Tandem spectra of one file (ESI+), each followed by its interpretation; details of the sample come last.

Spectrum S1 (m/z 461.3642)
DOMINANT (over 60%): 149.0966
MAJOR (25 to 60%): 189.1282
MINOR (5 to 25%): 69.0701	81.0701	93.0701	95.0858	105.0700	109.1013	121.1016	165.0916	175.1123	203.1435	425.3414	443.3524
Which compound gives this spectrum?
Best ion formula, uncertain: C29H49O4+. This scan alone may not settle the call. Eluted at 7.3 min.
Peak assignments: 443.3524 = C29H47O3+; 425.3414 = C29H45O2+; 203.1435 = C14H19O+; 189.1282 = C13H17O+; 175.1123 = C12H15O+; 165.0916 = C10H13O2+; 149.0966 = C10H13O+; 121.1016 = C9H13+; 109.1013 = C8H13+; 105.0700 = C8H9+; 95.0858 = C7H11+; 93.0701 = C7H9+; 81.0701 = C6H9+; 69.0701 = C5H9+
Candidates for C29H48O4 [M+H]+, with the chance of each: 0.24 13'-carboxy-alpha-tocopherol, Cc1c(C)c2c(c(C)c1O)CCC(C)(CCCC(C)CCCC(C)CCCC(C)C(=O)O)O2; 0.76 not listed

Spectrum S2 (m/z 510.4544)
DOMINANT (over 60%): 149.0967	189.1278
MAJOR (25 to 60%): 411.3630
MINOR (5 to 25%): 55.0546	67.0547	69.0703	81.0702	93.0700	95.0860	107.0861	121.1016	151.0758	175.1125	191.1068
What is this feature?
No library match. Formula candidates: C31H60NO4+, score 0.59. If C31H60NO4+: peaks explained: 411.3630 C29H47O+, 191.1068 C12H15O2+, 189.1278 C13H17O+, 175.1125 C12H15O+, 151.0758 C9H11O2+, 149.0967 C10H13O+, 121.1016 C9H13+, 107.0861 C8H11+, 95.0860 C7H11+, 93.0700 C7H9+, 81.0702 C6H9+, 69.0703 C5H9+, 67.0547 C5H7+, 55.0546 C4H7+. Eluted at 7.3 min.

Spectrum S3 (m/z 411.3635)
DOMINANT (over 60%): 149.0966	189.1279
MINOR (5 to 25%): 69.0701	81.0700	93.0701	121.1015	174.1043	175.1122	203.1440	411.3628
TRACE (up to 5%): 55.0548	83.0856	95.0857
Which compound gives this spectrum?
Tentatively CC(C)=CCCC(C)CCCC(C)=CCCC1(C)CCc2cc(C)c(C)c(C)c2O1 or a related isomer (C29H46O, [M+H]+). Eluted at 7.3 min.
Peak assignments: 411.3628 = C29H47O+ (precursor); 203.1440 = C14H19O+; 189.1279 = C13H17O+; 175.1122 = C12H15O+; 149.0966 = C10H13O+; 121.1015 = C9H13+; 93.0701 = C7H9+; 81.0700 = C6H9+; 69.0701 = C5H9+
Candidates, with the chance of each: 0.09 CC(C)=CCCC(C)CCCC(C)=CCCC1(C)CCc2cc(C)c(C)c(C)c2O1 as [M+H]+; 0.06 CC(C)=CCCC(C)CCCC(C)CCCC1(C)CCc2c(C)c(O)c(C)c(C)c2O1 as [M+H-H2O]+; 0.03 CC(C)=CCCC(C)CCCC(C)=CCCC1(C)CCc2c(C)cc(C)c(C)c2O1 as [M+H]+ (in silico); 0.82 not listed

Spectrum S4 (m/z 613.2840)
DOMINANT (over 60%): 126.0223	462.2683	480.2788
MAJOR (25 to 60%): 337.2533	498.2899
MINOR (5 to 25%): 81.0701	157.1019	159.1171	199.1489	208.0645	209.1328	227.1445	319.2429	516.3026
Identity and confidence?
Tentatively 3-Sulfocholyltaurine, CC(CCC(=O)NCCS(=O)(=O)O)C1CCC2C3C(O)CC4CC(OS(=O)(=O)O)CCC4(C)C3CC(O)C12C or a related isomer (C26H45NO10S2, [M+NH4]+). Likely class: Steroids and steroid derivatives. Eluted at 7.3 min.
Peak assignments: 516.3026 = C26H46NO7S+; 498.2899 = C23H48NO6S2+; 227.1445 = C16H19O+; 208.0645 = C7H14NO4S+; 199.1489 = C15H19+; 159.1171 = C12H15+; 157.1019 = C12H13+; 126.0223 = C2H8NO3S+; 81.0701 = C6H9+
Candidates for C26H45NO10S2 [M+NH4]+, with the chance of each: 0.26 3-Sulfocholyltaurine, CC(CCC(=O)NCCS(=O)(=O)O)C1CCC2C3C(O)CC4CC(OS(=O)(=O)O)CCC4(C)C3CC(O)C12C; 0.16 CC(CCC(=O)NCCS(=O)(=O)O)C1CCC2C3C(OS(=O)(=O)O)CC4CC(O)CCC4(C)C3CC(O)C12C; 0.58 not listed

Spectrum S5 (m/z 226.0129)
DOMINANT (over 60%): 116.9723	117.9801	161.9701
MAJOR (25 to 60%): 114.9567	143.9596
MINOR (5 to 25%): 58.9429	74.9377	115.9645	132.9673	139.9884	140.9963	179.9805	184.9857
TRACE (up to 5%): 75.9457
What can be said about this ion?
Likely inorganic or metal-containing ion. Eluted at 7.3 min.

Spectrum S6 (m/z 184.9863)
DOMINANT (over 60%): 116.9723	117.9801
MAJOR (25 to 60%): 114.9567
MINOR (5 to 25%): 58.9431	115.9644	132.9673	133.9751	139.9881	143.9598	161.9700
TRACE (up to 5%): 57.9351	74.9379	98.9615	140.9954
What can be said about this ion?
Likely inorganic or metal-containing ion. Eluted at 7.3 min.

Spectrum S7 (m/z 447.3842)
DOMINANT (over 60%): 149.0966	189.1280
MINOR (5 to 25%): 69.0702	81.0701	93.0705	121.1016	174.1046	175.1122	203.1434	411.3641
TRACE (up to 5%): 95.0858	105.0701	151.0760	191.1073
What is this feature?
Best ion formula, uncertain: C29H51O3+. This ion alone may not settle the call. Eluted at 7.3 min.
Peak assignments: 411.3641 = C29H47O+; 203.1434 = C14H19O+; 189.1280 = C13H17O+; 175.1122 = C12H15O+; 151.0760 = C9H11O2+; 149.0966 = C10H13O+; 121.1016 = C9H13+; 95.0858 = C7H11+; 93.0705 = C7H9+; 81.0701 = C6H9+; 69.0702 = C5H9+

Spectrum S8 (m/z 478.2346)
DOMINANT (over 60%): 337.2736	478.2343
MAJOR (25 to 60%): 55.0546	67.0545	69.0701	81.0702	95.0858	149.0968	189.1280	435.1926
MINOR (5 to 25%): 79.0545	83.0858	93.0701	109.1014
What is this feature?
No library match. Formula: undetermined. Fragments with one fitting formula: 109.1014 C8H13+, 95.0858 C7H11+, 93.0701 C7H9+, 83.0858 C6H11+, 81.0702 C6H9+, 79.0545 C6H7+, 69.0701 C5H9+, 67.0545 C5H7+, 55.0546 C4H7+. Eluted at 7.3 min.

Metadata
Sample origin: Mus musculus
Instrument: Q Exactive
Study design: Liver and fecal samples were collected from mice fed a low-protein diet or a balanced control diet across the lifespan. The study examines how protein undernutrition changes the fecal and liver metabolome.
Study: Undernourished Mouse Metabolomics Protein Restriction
